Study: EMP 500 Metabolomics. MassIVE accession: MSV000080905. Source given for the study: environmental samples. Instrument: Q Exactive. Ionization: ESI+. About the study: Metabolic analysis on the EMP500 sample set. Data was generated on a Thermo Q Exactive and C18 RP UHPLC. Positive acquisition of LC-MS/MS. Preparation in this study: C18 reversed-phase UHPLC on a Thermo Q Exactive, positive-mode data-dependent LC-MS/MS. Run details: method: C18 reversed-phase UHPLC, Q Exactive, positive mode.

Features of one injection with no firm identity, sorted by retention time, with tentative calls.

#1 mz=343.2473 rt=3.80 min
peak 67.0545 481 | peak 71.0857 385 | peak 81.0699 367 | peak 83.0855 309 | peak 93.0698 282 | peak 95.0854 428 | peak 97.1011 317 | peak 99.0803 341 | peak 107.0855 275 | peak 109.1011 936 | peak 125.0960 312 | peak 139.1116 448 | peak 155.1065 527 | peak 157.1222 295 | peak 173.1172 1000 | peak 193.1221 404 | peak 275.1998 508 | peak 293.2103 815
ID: A weak lead: FA 18:2;O3 methyl ester, C19H34O5, [M+H]+. Confidence 0.51.
Peak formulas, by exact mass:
293.2103 C18H29O3+ loss of CH6O2
275.1998 C18H27O2+ loss of CH8O3
173.1172 C9H17O3+ loss of C10H18O2
157.1222 C9H17O2+ loss of C10H18O3
155.1065 C9H15O2+ loss of C10H20O3
139.1116 C9H15O+
125.0960 C8H13O+
109.1011 C8H13+
107.0855 C8H11+
99.0803 C6H11O+
97.1011 C7H13+
95.0854 C7H11+
93.0698 C7H9+
83.0855 C6H11+
81.0699 C6H9+
71.0857 C5H11+
67.0545 C5H7+

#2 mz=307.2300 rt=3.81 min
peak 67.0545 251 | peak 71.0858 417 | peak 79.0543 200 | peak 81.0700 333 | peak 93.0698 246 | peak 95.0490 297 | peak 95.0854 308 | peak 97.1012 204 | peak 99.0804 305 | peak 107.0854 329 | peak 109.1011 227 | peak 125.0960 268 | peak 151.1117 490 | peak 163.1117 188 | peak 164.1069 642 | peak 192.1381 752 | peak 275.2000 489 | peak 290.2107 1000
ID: By mass alone: 107.0854 C8H11+, 97.1012 C7H13+, 95.0854 C7H11+, 93.0698 C7H9+, 81.0700 C6H9+, 79.0543 C6H7+, 71.0858 C5H11+, 67.0545 C5H7+. No formula scored well. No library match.

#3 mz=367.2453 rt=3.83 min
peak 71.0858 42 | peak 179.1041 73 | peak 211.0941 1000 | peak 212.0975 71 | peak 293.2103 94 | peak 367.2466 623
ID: Likely formula C19H36O5 ([M+Na]+, ion C19H36NaO5+). Confidence 0.90.
Peak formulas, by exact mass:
367.2466 precursor
211.0941 C9H16NaO4+ loss of C10H20O
179.1041 C9H16NaO2+ loss of C10H20O3
71.0858 C5H11+
Candidates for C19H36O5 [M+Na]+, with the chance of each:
bempedoic acid, CC(C)(CCCCCC(O)CCCCCC(C)(C)C(=O)O)C(=O)O (14%)
CCCCCCCCCC1OOC(CCCCCCCC(=O)O)O1 (in silico) (10%)
other (76%)

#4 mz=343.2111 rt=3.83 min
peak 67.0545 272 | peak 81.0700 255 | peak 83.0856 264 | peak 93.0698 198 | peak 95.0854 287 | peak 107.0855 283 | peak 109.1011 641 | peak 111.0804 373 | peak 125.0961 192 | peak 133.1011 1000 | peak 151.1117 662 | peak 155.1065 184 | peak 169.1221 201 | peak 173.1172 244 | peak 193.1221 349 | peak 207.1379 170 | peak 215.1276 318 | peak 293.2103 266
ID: Composition C18H31O6+; not identified further. A better scan would help confirm this. Confidence 0.91.
Peak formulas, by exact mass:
215.1276 C11H19O4+ loss of C7H12O2
207.1379 C13H19O2+ loss of C5H12O4
193.1221 C12H17O2+ loss of C6H14O4
173.1172 C9H17O3+ loss of C9H14O3
169.1221 C10H17O2+ loss of C8H14O4
155.1065 C9H15O2+ loss of C9H16O4
151.1117 C10H15O+ loss of C8H16O5
133.1011 C10H13+
125.0961 C8H13O+
111.0804 C7H11O+
109.1011 C8H13+
107.0855 C8H11+
95.0854 C7H11+
93.0698 C7H9+
83.0856 C6H11+
81.0700 C6H9+
67.0545 C5H7+

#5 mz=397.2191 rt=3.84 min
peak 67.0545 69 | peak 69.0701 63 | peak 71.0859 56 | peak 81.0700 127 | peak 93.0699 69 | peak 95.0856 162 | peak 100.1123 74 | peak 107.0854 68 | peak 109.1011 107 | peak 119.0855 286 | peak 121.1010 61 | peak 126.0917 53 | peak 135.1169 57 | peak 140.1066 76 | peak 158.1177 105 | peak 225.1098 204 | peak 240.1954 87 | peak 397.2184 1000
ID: Ion formula probably C19H34NaO7+. Another ion of the same compound would help confirm this. Confidence 0.87.
Peak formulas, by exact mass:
397.2184 precursor
225.1098 C10H18NaO4+ loss of C9H16O3
135.1169 C10H15+
121.1010 C9H13+
119.0855 C9H11+
109.1011 C8H13+
107.0854 C8H11+
95.0856 C7H11+
93.0699 C7H9+
81.0700 C6H9+
71.0859 C5H11+
69.0701 C5H9+
67.0545 C5H7+

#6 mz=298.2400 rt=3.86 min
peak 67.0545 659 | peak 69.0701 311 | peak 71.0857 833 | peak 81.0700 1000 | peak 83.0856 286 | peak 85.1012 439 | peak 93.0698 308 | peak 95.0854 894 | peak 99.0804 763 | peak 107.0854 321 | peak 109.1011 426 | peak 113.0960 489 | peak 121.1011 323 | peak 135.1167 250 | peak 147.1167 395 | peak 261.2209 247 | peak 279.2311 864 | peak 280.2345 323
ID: By mass alone: 95.0854 C7H11+, 93.0698 C7H9+, 85.1012 C6H13+, 83.0856 C6H11+, 81.0700 C6H9+, 71.0857 C5H11+, 69.0701 C5H9+, 67.0545 C5H7+. No formula scored well. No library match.

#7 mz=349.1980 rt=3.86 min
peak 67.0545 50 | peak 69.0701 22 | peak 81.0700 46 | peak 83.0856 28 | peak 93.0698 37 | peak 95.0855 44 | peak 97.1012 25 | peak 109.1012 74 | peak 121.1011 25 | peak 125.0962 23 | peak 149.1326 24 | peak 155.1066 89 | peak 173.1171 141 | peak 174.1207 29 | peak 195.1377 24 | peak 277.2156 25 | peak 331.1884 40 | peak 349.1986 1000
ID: Ion formula probably C18H30NaO5+. Confidence 0.67.
Peak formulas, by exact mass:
349.1986 precursor
331.1884 C18H28NaO4+ loss of H2O
195.1377 C12H19O2+ loss of C6H11NaO3
173.1171 C9H17O3+ loss of C9H13NaO2
155.1066 C9H15O2+ loss of C9H15NaO3
149.1326 C11H17+
125.0962 C8H13O+
121.1011 C9H13+
109.1012 C8H13+
97.1012 C7H13+
95.0855 C7H11+
93.0698 C7H9+
83.0856 C6H11+
81.0700 C6H9+
69.0701 C5H9+
67.0545 C5H7+

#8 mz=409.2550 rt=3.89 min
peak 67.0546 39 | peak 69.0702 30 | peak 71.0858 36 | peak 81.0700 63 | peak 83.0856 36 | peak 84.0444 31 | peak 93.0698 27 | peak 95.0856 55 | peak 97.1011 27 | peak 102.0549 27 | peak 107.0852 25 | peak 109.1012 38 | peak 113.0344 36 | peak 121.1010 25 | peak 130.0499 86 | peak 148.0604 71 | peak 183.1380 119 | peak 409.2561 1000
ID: By mass alone: 130.0499 C5H8NO3+, 121.1010 C9H13+, 113.0344 C4H5N2O2+, 109.1012 C8H13+, 107.0852 C8H11+, 102.0549 C4H8NO2+, 97.1011 C7H13+, 95.0856 C7H11+, 93.0698 C7H9+, 84.0444 C4H6NO+, 83.0856 C6H11+, 81.0700 C6H9+, 71.0858 C5H11+, 69.0702 C5H9+, 67.0546 C5H7+. Often a marker: 84.0444 (glutamate or glutamine fragment); isomers are possible. No formula scored well. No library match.
